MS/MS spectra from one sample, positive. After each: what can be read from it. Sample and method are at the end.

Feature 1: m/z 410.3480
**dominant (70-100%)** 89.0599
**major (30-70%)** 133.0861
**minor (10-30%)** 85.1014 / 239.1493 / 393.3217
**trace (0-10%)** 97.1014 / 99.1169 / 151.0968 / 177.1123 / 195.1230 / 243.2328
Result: Tentatively 2-[2-[2-[2-(2-undecoxyethoxy)ethoxy]ethoxy]ethoxy]ethanol, CCCCCCCCCCCOCCOCCOCCOCCOCCO or a related isomer (C21H44O6, [M+NH4]+). Likely class: Organooxygen compounds. RT 376 s.
Candidates for C21H44O6 [M+NH4]+, with the chance of each: 2-[2-[2-[2-(2-undecoxyethoxy)ethoxy]ethoxy]ethoxy]ethanol, CCCCCCCCCCCOCCOCCOCCOCCOCCO (0.66) | CC(C)CCCCCCCCOCCOCCOCCOCCOCCO (0.05) | not listed (0.29)

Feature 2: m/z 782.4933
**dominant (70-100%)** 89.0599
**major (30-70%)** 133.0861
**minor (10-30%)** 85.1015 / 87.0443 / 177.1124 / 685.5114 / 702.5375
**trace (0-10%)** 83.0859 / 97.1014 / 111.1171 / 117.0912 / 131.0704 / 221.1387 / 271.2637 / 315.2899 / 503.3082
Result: Tentatively CCCCCCCCCCCCCOCCOCCOCCOCCOCCOCCOCCOCCOCCOCCOCCOS(=O)(=O)O or a related isomer (C35H72O15S, [M+NH4]+). RT 376 s.
Candidates for C35H72O15S [M+NH4]+, with the chance of each: CCCCCCCCCCCCCOCCOCCOCCOCCOCCOCCOCCOCCOCCOCCOCCOS(=O)(=O)O (0.52) | not listed (0.48)

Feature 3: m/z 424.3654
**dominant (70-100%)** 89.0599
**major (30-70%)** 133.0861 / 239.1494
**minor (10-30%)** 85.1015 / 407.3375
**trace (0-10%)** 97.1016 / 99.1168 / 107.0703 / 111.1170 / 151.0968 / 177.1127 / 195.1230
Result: Assigned ions: 407.3375 C22H47O6+, 239.1494 C10H23O6+, 151.0968 C6H15O4+, 85.1015 C6H13+. [M+NH4]+ of C22H46O6; probably Laureth-5, CCCCCCCCCCCCOCCOCCOCCOCCOCCO or a near isomer. Likely class: Organooxygen compounds. RT 377 s.
Candidates for C22H46O6 [M+NH4]+, with the chance of each: Laureth-5, CCCCCCCCCCCCOCCOCCOCCOCCOCCO (0.82) | not listed (0.18)

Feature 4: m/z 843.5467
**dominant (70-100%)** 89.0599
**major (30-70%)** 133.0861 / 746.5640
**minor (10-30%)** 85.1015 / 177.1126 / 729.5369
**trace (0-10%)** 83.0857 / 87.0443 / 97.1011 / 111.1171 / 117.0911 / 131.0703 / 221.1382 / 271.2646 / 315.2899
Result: Best ion formula, uncertain: C37H83N2O16S+. This ion alone may not settle the call. RT 378 s.

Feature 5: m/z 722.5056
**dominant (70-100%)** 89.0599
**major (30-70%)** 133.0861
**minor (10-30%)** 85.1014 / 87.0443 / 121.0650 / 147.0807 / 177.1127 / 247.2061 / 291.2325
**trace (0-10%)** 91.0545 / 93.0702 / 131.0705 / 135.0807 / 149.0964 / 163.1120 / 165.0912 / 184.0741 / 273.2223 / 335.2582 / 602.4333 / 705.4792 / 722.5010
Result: Main product ions: 247.2061 C17H27O+, 133.0861 C6H13O3+, 89.0599 C4H9O2+. Tentatively CCCCCCCCCc1ccc(OCCOCCOCCOCCOCCOCCOCCOCCOCCOCCOCCO)cc1 or a related isomer (C37H68O12, [M+NH4]+). Likely class: Phenol ethers. RT 378 s.
Candidates for C37H68O12 [M+NH4]+, with the chance of each: CCCCCCCCCc1ccc(OCCOCCOCCOCCOCCOCCOCCOCCOCCOCCOCCO)cc1 (0.37) | CCCCCCC(C)(C)c1ccc(OCCOCCOCCOCCOCCOCCOCCOCCOCCOCCOCCO)cc1 (0.11) | CCC(C)CCC(CC)c1ccc(OCCOCCOCCOCCOCCOCCOCCOCCOCCOCCOCCO)cc1 (0.06) | not listed (0.46)

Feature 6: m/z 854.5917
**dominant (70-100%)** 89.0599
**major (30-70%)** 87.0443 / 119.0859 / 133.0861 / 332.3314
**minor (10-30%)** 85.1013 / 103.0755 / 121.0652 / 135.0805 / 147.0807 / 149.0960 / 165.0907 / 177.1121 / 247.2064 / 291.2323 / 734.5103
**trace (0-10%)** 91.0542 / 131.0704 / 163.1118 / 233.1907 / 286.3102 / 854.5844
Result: Fragments with one fitting formula: 133.0861 C6H13O3+, 119.0859 C9H11+, 89.0599 C4H9O2+. RT 379 s.

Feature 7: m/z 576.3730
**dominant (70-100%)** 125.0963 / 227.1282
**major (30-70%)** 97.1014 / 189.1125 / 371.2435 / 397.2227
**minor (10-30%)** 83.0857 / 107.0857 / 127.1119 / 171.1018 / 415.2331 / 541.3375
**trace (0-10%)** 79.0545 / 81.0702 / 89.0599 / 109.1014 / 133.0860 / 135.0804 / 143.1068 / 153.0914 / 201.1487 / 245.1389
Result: Fragments: 227.1282 C12H19O4+, 189.1125 C9H17O4+, 125.0963 C8H13O+, 97.1014 C7H13+. Best ion formula, uncertain: C29H54NO10+. RT 379 s.

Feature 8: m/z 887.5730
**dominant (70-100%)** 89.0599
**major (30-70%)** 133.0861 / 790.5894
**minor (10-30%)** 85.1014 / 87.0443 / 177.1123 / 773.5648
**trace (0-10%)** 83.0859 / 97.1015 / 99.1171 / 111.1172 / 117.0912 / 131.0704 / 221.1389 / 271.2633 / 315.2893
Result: Fragments with one fitting formula: 133.0861 C6H13O3+, 89.0599 C4H9O2+, 85.1014 C6H13+. RT 380 s.

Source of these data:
Source given for the study: Homo sapiens
Acquired on: Q Exactive
Study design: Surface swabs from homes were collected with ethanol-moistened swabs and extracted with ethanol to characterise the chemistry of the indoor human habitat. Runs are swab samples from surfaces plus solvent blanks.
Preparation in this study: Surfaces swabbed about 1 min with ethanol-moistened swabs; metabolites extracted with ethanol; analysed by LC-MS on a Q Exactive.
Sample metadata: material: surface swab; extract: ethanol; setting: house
Data set: Homechem LCMS data
MassIVE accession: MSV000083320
